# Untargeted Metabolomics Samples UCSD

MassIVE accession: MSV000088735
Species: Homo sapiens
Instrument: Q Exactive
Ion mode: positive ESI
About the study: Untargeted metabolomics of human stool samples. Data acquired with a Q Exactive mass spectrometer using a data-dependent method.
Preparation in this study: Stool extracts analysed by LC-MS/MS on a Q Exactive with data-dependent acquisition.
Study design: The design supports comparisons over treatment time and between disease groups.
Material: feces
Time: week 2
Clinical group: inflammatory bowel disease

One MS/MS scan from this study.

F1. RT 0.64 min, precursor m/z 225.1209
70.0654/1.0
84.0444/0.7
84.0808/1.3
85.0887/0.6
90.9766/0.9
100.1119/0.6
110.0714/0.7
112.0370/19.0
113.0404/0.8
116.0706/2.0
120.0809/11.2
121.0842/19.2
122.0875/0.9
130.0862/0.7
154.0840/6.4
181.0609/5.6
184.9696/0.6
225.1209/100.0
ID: Ion C9H18N2NaO3+, likely [M+Na]+ of C9H18N2O3; structure open. Class: Carboxylic acids and derivatives. A better scan would help confirm this.
Chance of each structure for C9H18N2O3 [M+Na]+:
- Ala-Leu, CC(C)CC(NC(=O)C(C)N)C(=O)O: 0.29
- Leu-ala, CC(C)CC(N)C(=O)NC(C)C(=O)O: 0.13
- Ala-Ile, CCC(C)C(NC(=O)C(C)N)C(=O)O: 0.12
- none of these: 0.46
